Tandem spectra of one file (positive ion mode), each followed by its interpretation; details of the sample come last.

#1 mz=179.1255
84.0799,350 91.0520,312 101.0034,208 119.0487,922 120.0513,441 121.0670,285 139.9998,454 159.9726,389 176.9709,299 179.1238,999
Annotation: Ion formula probably C11H16NO+. What was isolated is the M+1 isotope of that ion. Eluted at 1.9 min.

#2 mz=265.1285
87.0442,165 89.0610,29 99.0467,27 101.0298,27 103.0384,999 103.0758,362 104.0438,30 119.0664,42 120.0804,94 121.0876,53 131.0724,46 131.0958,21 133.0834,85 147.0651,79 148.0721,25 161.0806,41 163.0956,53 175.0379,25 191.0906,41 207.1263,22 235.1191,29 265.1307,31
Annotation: Ion formula probably C11H21O7+. Eluted at 2.1 min.

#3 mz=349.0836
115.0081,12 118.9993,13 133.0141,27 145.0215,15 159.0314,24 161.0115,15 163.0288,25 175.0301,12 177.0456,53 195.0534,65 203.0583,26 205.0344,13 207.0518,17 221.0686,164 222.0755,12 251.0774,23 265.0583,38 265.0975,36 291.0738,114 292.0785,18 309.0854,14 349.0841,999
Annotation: Likely metal adduct ion. Eluted at 2.1 min.

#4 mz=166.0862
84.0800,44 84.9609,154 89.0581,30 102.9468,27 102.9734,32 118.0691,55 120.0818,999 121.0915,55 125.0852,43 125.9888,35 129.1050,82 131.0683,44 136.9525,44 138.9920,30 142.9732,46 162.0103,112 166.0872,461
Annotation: The ion is C9H12NO2+. This scan alone may not settle the call. Eluted at 0.6 min.

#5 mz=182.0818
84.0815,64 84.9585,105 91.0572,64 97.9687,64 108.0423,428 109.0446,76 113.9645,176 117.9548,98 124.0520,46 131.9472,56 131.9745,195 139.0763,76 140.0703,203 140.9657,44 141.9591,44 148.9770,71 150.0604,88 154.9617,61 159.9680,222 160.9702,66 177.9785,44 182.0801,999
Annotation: Ion formula probably C9H12NO3+. This scan alone may not settle the call. Eluted at 1.4 min.

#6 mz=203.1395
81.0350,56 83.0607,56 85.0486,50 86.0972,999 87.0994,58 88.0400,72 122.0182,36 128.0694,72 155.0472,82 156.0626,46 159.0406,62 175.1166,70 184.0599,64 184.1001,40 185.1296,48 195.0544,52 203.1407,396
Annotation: C9H19N2O3+; most likely C9H18N2O3 as [M+H]+. No structure assigned. Likely class: Carboxylic acids and derivatives. This scan alone may not settle the call. Eluted at 0.5 min.

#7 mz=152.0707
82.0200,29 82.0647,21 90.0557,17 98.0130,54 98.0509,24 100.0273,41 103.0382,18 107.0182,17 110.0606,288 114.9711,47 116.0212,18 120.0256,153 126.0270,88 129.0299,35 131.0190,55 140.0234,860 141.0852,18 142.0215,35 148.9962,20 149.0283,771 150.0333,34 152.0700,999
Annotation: The ion is C8H10NO2+. Some main peaks are unassigned, so the spectrum may be mixed. Eluted at 0.8 min.

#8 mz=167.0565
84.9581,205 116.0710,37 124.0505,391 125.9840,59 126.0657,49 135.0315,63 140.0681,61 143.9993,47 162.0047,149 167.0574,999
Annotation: Ion formula probably C6H7N4O2+. This scan alone may not settle the call. Eluted at 0.5 min.

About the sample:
Organism: Homo sapiens
Mass spectrometer: maXis impact HD
Run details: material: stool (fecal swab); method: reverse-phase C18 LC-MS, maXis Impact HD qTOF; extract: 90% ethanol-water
Dataset: American Gut Phase 1 - Metabolomics
